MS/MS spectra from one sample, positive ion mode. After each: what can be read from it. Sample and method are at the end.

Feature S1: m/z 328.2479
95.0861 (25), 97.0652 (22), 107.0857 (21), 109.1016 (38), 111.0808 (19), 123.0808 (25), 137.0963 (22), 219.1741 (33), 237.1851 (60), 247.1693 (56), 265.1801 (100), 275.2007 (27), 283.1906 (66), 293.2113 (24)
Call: Likely formula C18H30O4 ([M+NH4]+, ion C18H34NO4+). tR 517 s.
Peak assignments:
293.2113 = C18H29O3+
283.1906 = C16H27O4+
275.2007 = C18H27O2+
265.1801 = C16H25O3+
247.1693 = C16H23O2+
237.1851 = C15H25O2+
219.1741 = C15H23O+
137.0963 = C9H13O+
123.0808 = C8H11O+
111.0808 = C7H11O+
109.1016 = C8H13+
107.0857 = C8H11+
97.0652 = C6H9O+
95.0861 = C7H11+

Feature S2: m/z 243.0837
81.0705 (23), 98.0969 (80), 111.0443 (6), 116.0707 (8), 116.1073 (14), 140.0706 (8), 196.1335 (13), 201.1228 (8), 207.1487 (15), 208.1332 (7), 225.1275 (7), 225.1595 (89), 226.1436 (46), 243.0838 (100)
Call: Low-mass fragments fit 140.0706 C7H10NO2+, 81.0705 C6H9+. tR 67 s.

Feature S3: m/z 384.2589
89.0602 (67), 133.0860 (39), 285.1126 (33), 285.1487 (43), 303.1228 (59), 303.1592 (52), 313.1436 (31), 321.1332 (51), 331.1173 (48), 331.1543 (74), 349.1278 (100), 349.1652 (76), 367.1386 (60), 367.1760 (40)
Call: Ion formula C17H38NO8+; adduct and structure open. A better scan would help confirm this. Much of the strong signal is not assigned to this ion. tR 304 s.

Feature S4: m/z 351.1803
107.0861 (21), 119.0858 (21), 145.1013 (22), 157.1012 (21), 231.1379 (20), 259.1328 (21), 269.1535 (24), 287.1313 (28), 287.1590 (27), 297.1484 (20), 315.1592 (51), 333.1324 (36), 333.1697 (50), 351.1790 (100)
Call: Likely formula C19H26O6 ([M+H]+, ion C19H27O6+). tR 354 s.
Peak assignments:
351.1790 = C19H27O6+ precursor
333.1697 = C19H25O5+
315.1592 = C19H23O4+
297.1484 = C19H21O3+
269.1535 = C18H21O2+
259.1328 = C16H19O3+
231.1379 = C15H19O2+
157.1012 = C12H13+
145.1013 = C11H13+
119.0858 = C9H11+
107.0861 = C8H11+

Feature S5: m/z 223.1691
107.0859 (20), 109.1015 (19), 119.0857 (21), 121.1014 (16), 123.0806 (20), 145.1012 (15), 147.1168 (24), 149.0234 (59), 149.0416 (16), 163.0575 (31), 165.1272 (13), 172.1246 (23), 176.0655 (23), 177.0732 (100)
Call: Likely formula C14H22O2 ([M+H]+, ion C14H23O2+). tR 473 s.

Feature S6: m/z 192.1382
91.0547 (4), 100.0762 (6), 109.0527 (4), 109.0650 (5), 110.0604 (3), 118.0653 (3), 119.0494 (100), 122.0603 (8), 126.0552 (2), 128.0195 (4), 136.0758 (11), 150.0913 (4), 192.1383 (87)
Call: [M+H]+ of C12H17NO, probably DEET, CCN(CC)C(=O)c1cccc(C)c1. Class: Benzene and substituted derivatives. tR 490 s.
Peak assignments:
192.1383 = C12H18NO+ precursor
150.0913 = C9H12NO+
136.0758 = C8H10NO+
122.0603 = C7H8NO+
119.0494 = C8H7O+ (piece *C(=O)c1cccc(C)c1)
109.0650 = C7H9O+
100.0762 = C5H10NO+ (piece *C(=O)N(CC)CC)
91.0547 = C7H7+ (piece *c1cccc(C)c1)
Candidates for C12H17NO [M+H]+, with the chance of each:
70% DEET, CCN(CC)C(=O)c1cccc(C)c1
30% none of these

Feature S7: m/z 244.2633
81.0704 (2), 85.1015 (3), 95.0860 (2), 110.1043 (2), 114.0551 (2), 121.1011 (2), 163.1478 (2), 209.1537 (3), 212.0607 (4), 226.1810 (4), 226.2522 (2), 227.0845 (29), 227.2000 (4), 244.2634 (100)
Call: Low-mass fragments fit 85.1015 C6H13+. tR 550 s.

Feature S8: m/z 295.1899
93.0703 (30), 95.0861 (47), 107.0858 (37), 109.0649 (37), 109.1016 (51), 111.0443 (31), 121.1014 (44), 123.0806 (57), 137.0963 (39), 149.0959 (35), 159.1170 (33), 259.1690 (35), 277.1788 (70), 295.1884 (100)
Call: Losses from the precursor: H2O to 277.1788, 2 H2O to 259.1690. Low-mass fragments fit 159.1170 C12H15+, 149.0959 C10H13O+, 137.0963 C9H13O+, 123.0806 C8H11O+, 121.1014 C9H13+, 111.0443 C6H7O2+, 109.1016 C8H13+, 109.0649 C7H9O+, 107.0858 C8H11+, 95.0861 C7H11+, 93.0703 C7H9+. tR 497 s.

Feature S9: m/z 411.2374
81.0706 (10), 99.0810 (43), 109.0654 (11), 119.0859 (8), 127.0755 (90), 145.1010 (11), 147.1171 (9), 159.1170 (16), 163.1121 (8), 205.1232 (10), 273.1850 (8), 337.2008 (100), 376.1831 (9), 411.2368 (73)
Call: Likely formula C22H34O7 ([M+H]+, ion C22H35O7+). tR 425 s.
Peak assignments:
411.2368 = C22H35O7+ precursor
337.2008 = C19H29O5+
273.1850 = C18H25O2+
205.1232 = C13H17O2+
163.1121 = C11H15O+
159.1170 = C12H15+
147.1171 = C11H15+
145.1010 = C11H13+
127.0755 = C7H11O2+
119.0859 = C9H11+
109.0654 = C7H9O+
99.0810 = C6H11O+
81.0706 = C6H9+

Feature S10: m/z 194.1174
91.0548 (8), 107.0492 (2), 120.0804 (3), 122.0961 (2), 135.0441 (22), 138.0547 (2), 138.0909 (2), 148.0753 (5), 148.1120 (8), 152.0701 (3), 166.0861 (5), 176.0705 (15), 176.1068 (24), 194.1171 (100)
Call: Likely formula C11H15NO2 ([M+H]+, ion C11H16NO2+). tR 95 s.
Peak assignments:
194.1171 = C11H16NO2+ precursor
176.1068 = C11H14NO+
166.0861 = C9H12NO2+
152.0701 = C8H10NO2+
148.1120 = C10H14N+
148.0753 = C9H10NO+
138.0909 = C8H12NO+
138.0547 = C7H8NO2+
135.0441 = C8H7O2+
122.0961 = C8H12N+
120.0804 = C8H10N+
107.0492 = C7H7O+
91.0548 = C7H7+

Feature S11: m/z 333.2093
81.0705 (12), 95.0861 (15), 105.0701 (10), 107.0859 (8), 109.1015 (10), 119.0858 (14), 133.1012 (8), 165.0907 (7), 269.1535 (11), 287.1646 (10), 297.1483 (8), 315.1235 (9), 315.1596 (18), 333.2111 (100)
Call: Low-mass fragments fit 133.1012 C10H13+, 119.0858 C9H11+, 109.1015 C8H13+, 107.0859 C8H11+, 105.0701 C8H9+, 95.0861 C7H11+. tR 354 s.

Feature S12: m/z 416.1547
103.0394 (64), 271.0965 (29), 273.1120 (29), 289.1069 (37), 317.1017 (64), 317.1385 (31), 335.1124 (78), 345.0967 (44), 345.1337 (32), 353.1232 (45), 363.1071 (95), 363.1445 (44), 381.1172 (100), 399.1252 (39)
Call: Ion formula C18H26NO10+; adduct and structure open. tR 181 s.
Peak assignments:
363.1071 = C18H19O8+
353.1232 = C17H21O8+
345.0967 = C18H17O7+
335.1124 = C17H19O7+
317.1017 = C17H17O6+
289.1069 = C16H17O5+
273.1120 = C16H17O4+
271.0965 = C16H15O4+
103.0394 = C4H7O3+

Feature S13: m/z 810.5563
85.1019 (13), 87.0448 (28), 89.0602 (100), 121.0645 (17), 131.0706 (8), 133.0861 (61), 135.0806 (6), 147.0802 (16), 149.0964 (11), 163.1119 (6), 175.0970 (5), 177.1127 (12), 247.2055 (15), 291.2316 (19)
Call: Tentatively CCCCCCCCCc1ccc(OCCOCCOCCOCCOCCOCCOCCOCCOCCOCCOCCOCCOCCO)cc1 or a related isomer (C41H76O14, [M+NH4]+). tR 635 s.
Peak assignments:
291.2316 = C19H31O2+
247.2055 = C17H27O+
177.1127 = C8H17O4+
175.0970 = C8H15O4+
163.1119 = C11H15O+
149.0964 = C10H13O+
147.0802 = C10H11O+
135.0806 = C9H11O+
133.0861 = C6H13O3+
131.0706 = C6H11O3+
121.0645 = C8H9O+
89.0602 = C4H9O2+
87.0448 = C4H7O2+
85.1019 = C6H13+
Candidates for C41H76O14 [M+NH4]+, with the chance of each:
23% CCCCCCCCCc1ccc(OCCOCCOCCOCCOCCOCCOCCOCCOCCOCCOCCOCCOCCO)cc1
5% CCCCCCC(C)(C)c1ccc(OCCOCCOCCOCCOCCOCCOCCOCCOCCOCCOCCOCCOCCO)cc1
5% CCC(C)CCC(CC)c1ccc(OCCOCCOCCOCCOCCOCCOCCOCCOCCOCCOCCOCCOCCO)cc1
3% CCCCCC(C)(CC)c1ccc(OCCOCCOCCOCCOCCOCCOCCOCCOCCOCCOCCOCCOCCO)cc1
64% none of these

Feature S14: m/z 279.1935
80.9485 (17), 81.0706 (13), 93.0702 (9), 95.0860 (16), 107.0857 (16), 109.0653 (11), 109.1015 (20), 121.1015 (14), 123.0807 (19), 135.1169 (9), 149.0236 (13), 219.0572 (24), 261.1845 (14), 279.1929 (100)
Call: Losses from the precursor: H2O to 261.1845. Low-mass fragments fit 109.1015 C8H13+, 95.0860 C7H11+. tR 535 s.

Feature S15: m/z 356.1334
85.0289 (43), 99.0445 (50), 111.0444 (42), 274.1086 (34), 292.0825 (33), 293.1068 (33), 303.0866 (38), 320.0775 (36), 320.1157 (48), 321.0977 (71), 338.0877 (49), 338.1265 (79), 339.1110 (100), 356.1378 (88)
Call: Best ion formula, uncertain: C16H22NO8+. tR 128 s.
Peak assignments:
356.1378 = C16H22NO8+ precursor
321.0977 = C16H17O7+
303.0866 = C16H15O6+
292.0825 = C14H14NO6+
274.1086 = C15H16NO4+
111.0444 = C6H7O2+
99.0445 = C5H7O2+
85.0289 = C4H5O2+

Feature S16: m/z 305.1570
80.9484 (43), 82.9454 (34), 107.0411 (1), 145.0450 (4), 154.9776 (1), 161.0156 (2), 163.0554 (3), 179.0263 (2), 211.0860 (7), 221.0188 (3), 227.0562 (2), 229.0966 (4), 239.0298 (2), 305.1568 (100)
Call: Ion formula C12H26NaO7+; adduct and structure open. This ion alone may not settle the call. tR 42 s.

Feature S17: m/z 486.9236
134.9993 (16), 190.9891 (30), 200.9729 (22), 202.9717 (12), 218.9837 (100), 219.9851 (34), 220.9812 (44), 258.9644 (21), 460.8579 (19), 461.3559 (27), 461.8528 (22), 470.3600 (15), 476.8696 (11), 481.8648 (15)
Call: Reads as inorganic or metal-containing ion. tR 32 s.

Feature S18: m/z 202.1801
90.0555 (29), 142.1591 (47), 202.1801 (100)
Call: Likely formula C11H23NO2 ([M+H]+, ion C11H24NO2+). tR 307 s.
Peak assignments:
202.1801 = C11H24NO2+ precursor
142.1591 = C9H20N+
90.0555 = C3H8NO2+

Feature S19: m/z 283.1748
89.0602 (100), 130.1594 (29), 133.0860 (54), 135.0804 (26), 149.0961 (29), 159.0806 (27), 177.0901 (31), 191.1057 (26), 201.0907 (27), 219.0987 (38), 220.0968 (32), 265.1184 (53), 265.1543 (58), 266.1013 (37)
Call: Low-mass fragments fit 133.0860 C6H13O3+, 130.1594 C8H20N+, 89.0602 C4H9O2+. tR 180 s.

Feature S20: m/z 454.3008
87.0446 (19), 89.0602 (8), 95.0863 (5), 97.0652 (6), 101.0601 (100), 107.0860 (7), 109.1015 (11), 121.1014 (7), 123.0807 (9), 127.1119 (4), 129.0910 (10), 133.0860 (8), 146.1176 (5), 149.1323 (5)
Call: Tentative formulas, best first: C21H44NO9+ (score 0.84, explains 93%). If right, neutral C21H40O9, [M+NH4]+. If C21H44NO9+: assigned ions: 149.1323 C11H17+, 133.0860 C6H13O3+, 129.0910 C7H13O2+, 127.1119 C8H15O+, 123.0807 C8H11O+, 121.1014 C9H13+, 109.1015 C8H13+, 107.0860 C8H11+, 101.0601 C5H9O2+, 97.0652 C6H9O+, 95.0863 C7H11+, 89.0602 C4H9O2+, 87.0446 C4H7O2+. tR 574 s.

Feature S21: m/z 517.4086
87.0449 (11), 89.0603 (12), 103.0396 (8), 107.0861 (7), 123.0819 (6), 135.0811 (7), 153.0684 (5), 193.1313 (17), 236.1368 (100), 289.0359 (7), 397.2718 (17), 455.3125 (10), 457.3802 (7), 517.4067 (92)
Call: Low-mass fragments fit 135.0811 C9H11O+, 107.0861 C8H11+, 103.0396 C4H7O3+, 89.0603 C4H9O2+. tR 644 s.

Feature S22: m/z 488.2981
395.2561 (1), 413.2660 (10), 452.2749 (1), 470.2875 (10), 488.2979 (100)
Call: Likely glycocholic acid, CC(CCC(=O)NCC(=O)O)C1CCC2C3C(O)CC4CC(O)CCC4(C)C3CC(O)C12C or a close isomer (C26H43NO6, [M+Na]+). Class: Steroids and steroid derivatives. tR 464 s.
Peak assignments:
488.2979 = C26H43NNaO6+ precursor
470.2875 = C26H41NNaO5+
413.2660 = C24H38NaO4+
395.2561 = C24H36NaO3+
Candidates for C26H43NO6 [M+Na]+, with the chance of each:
38% glycocholic acid, CC(CCC(=O)NCC(=O)O)C1CCC2C3C(O)CC4CC(O)CCC4(C)C3CC(O)C12C
11% CC(CCC(=O)NCC(=O)O)C1CCC2C3CC(O)C4CC(O)CCC4(C)C3CC(O)C12C
5% CC(CCC(=O)NCC(=O)O)C1CCC2C3(O)CCC4CC(O)CCC4(C)C3CC(O)C12C
46% none of these

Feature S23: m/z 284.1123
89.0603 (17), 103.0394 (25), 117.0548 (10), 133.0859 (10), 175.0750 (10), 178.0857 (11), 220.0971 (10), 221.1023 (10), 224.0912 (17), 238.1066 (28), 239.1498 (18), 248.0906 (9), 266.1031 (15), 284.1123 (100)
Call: Likely formula C13H17NO6 ([M+H]+, ion C13H18NO6+). tR 90 s.
Peak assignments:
284.1123 = C13H18NO6+ precursor
266.1031 = C13H16NO5+
224.0912 = C11H14NO4+
220.0971 = C12H14NO3+
178.0857 = C10H12NO2+
175.0750 = C11H11O2+
133.0859 = C6H13O3+
117.0548 = C5H9O3+
103.0394 = C4H7O3+
89.0603 = C4H9O2+

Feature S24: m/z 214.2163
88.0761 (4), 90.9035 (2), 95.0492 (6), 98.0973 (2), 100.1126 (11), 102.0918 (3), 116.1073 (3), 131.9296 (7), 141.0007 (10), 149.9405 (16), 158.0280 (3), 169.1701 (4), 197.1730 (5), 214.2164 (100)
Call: Best ion formula, uncertain: C13H28NO+. tR 619 s.

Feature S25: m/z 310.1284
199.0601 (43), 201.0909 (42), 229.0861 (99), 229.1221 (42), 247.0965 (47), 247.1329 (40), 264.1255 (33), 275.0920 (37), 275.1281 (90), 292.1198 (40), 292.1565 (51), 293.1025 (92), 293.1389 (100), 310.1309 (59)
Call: Losses from the precursor: NH3 to 293.1025, H2O + NH3 to 275.0920. tR 310 s.

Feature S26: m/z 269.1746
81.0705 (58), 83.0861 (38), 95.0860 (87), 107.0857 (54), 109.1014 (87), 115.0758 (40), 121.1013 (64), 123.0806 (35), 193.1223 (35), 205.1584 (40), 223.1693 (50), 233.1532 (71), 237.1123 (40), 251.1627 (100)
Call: Ion formula C15H25O4+; adduct and structure open. tR 489 s.
Peak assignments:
233.1532 = C15H21O2+
223.1693 = C14H23O2+
205.1584 = C14H21O+
193.1223 = C12H17O2+
123.0806 = C8H11O+
121.1013 = C9H13+
115.0758 = C6H11O2+
109.1014 = C8H13+
107.0857 = C8H11+
95.0860 = C7H11+
83.0861 = C6H11+
81.0705 = C6H9+

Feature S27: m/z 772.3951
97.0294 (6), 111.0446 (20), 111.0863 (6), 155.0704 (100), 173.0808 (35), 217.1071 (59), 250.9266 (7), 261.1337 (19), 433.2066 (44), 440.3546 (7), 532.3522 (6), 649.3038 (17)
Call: Likely formula C34H58O18 ([M+NH4]+, ion C34H62NO18+). tR 459 s.
Peak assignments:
433.2066 = C20H33O10+
261.1337 = C12H21O6+
217.1071 = C10H17O5+
173.0808 = C8H13O4+
155.0704 = C8H11O3+
111.0446 = C6H7O2+
97.0294 = C5H5O2+

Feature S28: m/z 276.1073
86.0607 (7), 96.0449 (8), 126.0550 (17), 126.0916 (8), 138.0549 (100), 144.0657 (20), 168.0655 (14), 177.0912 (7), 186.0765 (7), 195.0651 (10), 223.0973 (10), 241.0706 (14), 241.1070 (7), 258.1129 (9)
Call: Losses from the precursor: H2O + NH3 to 241.0706, C5H8O4 to 144.0657. Tentative formulas, best first: C11H18NO7+ (score 0.86, explains 67%). If C11H18NO7+: assigned ions: 241.0706 C11H13O6+, 195.0651 C10H11O4+, 186.0765 C8H12NO4+, 168.0655 C8H10NO3+, 144.0657 C6H10NO3+, 138.0549 C7H8NO2+, 126.0916 C7H12NO+, 126.0550 C6H8NO2+, 96.0449 C5H6NO+, 86.0607 C4H8NO+. tR 91 s.

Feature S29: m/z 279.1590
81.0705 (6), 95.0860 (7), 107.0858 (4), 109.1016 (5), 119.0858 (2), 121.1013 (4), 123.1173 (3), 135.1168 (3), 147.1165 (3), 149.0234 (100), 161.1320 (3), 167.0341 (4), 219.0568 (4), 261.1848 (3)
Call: Likely formula C16H22O4 ([M+H]+, ion C16H23O4+). Class: Benzene and substituted derivatives. tR 609 s.
Peak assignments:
149.0234 = C8H5O3+
109.1016 = C8H13+
95.0860 = C7H11+
81.0705 = C6H9+
Candidates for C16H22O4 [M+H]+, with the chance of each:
30% Dibutyl phthalate, CCCCOC(=O)c1ccccc1C(=O)OCCCC
8% Diisobutyl phthalate, CC(C)COC(=O)c1ccccc1C(=O)OCC(C)C
7% Octyl hydrogen phthalate, CCCCCCCCOC(=O)c1ccccc1C(=O)O
6% MEHP, CCCCC(CC)COC(=O)c1ccccc1C(=O)O
5% di-sec-butyl phthalate, CCC(C)OC(=O)c1ccccc1C(=O)OC(C)CC
44% none of these

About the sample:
Source given for the study: environmental samples
MS platform: Q Exactive
Preparation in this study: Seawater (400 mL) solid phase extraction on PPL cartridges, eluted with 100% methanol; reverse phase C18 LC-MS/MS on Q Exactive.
Sample metadata: extract: solid phase extraction (PPL), methanol elution; setting: reef; material: seawater dissolved organic matter; depth (m): 10; method: C18 reverse phase, Q Exactive
Study: DOM samples from Aruba 2019
Repository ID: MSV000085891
